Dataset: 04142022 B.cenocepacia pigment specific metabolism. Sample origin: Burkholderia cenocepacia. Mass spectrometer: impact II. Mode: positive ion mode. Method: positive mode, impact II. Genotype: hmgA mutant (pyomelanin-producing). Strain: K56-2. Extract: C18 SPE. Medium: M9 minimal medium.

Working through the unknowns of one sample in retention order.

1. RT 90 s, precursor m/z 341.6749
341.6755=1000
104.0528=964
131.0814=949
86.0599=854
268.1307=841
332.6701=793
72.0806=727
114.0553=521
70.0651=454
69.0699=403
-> Low-mass fragments fit 131.0814 C5H11N2O2+, 114.0553 C5H8NO2+, 86.0599 C4H8NO+, 72.0806 C4H10N+, 70.0651 C4H8N+, 69.0699 C5H9+. Possible markers: 70.0651 (proline immonium).

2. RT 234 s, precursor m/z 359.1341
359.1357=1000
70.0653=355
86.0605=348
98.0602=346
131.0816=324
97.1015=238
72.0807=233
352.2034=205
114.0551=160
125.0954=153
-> C17H19N4O5+; most likely C17H18N4O5 as [M+H]+. No structure assigned.
Fragment ions: 359.1357 = precursor | 131.0816 = C5H11N2O2+ | 125.0954 = C8H13O+ | 114.0551 = C5H8NO2+ | 98.0602 = C5H8NO+ | 97.1015 = C7H13+ | 86.0605 = C4H8NO+ | 72.0807 = C4H10N+ | 70.0653 = C4H8N+
Structure candidates for C17H18N4O5 [M+H]+, most likely first: 13% Cc1cc(N(CN2CCCC2=O)C(=O)Cc2ccc([N+](=O)[O-])cc2)no1 | 7% Cc1cc(N(CN2CCCC2=O)C(=O)c2cccc([N+](=O)[O-])c2C)no1 | 3% Cc1cc(N(CN2CCCC2=O)C(=O)c2ccc(C)c([N+](=O)[O-])c2)no1 | 77% other

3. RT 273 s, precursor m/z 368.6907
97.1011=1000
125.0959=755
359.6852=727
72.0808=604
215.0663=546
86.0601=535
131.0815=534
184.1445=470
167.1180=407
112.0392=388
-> Low-mass fragments fit 167.1180 C9H15N2O+, 131.0815 C5H11N2O2+, 125.0959 C8H13O+, 112.0392 C5H6NO2+, 97.1011 C7H13+, 86.0601 C4H8NO+, 72.0808 C4H10N+.

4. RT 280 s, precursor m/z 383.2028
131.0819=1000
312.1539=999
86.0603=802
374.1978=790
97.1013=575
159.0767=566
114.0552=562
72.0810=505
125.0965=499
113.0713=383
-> Candidate ion formulas, none certain: C16H27N6O5+, score 0.76. Top candidate: [M+H]+ of C16H26N6O5. If C16H27N6O5+: fragment formulas: 159.0767 C6H11N2O3+, 131.0819 C5H11N2O2+, 125.0965 C8H13O+, 114.0552 C5H8NO2+, 113.0713 C5H9N2O+, 97.1013 C7H13+, 86.0603 C4H8NO+, 72.0810 C4H10N+.

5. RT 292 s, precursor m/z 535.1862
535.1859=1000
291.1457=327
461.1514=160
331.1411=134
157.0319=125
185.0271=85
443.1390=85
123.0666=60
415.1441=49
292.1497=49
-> Low-mass fragments fit 123.0666 C5H7N4+.

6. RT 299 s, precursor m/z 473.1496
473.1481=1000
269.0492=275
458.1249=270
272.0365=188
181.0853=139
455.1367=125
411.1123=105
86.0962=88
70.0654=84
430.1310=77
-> Low-mass fragments fit 86.0962 C5H12N+, 70.0654 C4H8N+. Possible markers: 86.0962 (leucine or isoleucine immonium), 70.0654 (proline immonium). Candidate ion formulas, none certain: C25H26N2NaO4S+, score 0.29.

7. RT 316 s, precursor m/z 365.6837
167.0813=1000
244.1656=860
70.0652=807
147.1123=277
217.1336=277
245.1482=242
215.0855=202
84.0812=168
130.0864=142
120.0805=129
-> Low-mass fragments fit 147.1123 C6H15N2O2+, 130.0864 C6H12NO2+, 120.0805 C8H10N+, 84.0812 C5H10N+, 70.0652 C4H8N+. Possible markers: 84.0812 (lysine or pipecolate immonium), 70.0652 (proline immonium).

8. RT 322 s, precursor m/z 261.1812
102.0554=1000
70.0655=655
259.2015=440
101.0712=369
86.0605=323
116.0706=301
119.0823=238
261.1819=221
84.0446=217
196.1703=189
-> Ion formula probably C12H25N2O4+. Class: Carboxylic acids and derivatives.
Fragment ions: 261.1819 = precursor | 119.0823 = C4H11N2O2+ | 116.0706 = C5H10NO2+ | 102.0554 = C4H8NO2+ | 101.0712 = C4H9N2O+ | 86.0605 = C4H8NO+ | 84.0446 = C4H6NO+ | 70.0655 = C4H8N+
Structure candidates for C12H21NO4 [M+NH4]+, most likely first: 30% 3-hydroxy-C8-homoserine lactone, CCCCCC(O)CC(=O)NC1CCOC1=O | 70% other

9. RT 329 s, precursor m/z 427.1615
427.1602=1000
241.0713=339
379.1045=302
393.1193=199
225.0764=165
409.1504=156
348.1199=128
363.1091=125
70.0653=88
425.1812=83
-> Losses from the precursor: H2O to 409.1504. Low-mass fragments fit 70.0653 C4H8N+. Possible markers: 70.0653 (proline immonium).

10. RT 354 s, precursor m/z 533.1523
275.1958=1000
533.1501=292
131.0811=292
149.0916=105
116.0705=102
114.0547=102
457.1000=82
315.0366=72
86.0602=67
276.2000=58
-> Low-mass fragments fit 149.0916 C5H13N2O3+, 131.0811 C5H11N2O2+, 116.0705 C5H10NO2+, 114.0547 C5H8NO2+, 86.0602 C4H8NO+.

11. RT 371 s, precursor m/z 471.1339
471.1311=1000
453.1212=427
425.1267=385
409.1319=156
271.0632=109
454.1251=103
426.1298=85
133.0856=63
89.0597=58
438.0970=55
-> Low-mass fragments fit 133.0856 C6H13O3+, 89.0597 C4H9O2+.

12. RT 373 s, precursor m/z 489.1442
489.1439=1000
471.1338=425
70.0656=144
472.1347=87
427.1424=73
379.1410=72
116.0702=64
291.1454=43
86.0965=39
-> Losses from the precursor: H2O to 471.1338. Low-mass fragments fit 116.0702 C5H10NO2+, 86.0965 C5H12N+, 70.0656 C4H8N+. Possible markers: 70.0656 (proline immonium). Candidate ion formulas, none certain: C27H22FN2O6+, score 0.14.

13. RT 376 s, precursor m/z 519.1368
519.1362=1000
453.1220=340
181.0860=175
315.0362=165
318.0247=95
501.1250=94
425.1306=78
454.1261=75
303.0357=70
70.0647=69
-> Losses from the precursor: H2O to 501.1250. Low-mass fragments fit 70.0647 C4H8N+. Possible markers: 70.0647 (proline immonium).

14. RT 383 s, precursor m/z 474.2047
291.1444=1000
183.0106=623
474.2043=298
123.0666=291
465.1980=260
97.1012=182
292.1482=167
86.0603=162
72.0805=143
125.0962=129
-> Low-mass fragments fit 125.0962 C8H13O+, 123.0666 C5H7N4+, 97.1012 C7H13+, 86.0603 C4H8NO+, 72.0805 C4H10N+.

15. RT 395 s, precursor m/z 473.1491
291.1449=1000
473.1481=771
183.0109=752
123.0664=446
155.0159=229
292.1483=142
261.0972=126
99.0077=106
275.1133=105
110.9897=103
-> Ion formula probably C22H25N4O6S+.
Fragment ions: 473.1481 = precursor | 291.1449 = C14H19N4O3+ | 275.1133 = C13H15N4O3+ | 261.0972 = C12H13N4O3+ | 183.0109 = C8H7O3S+ | 155.0159 = C7H7O2S+ | 123.0664 = C5H7N4+ | 110.9897 = C5H3OS+ | 99.0077 = C4H3O3+
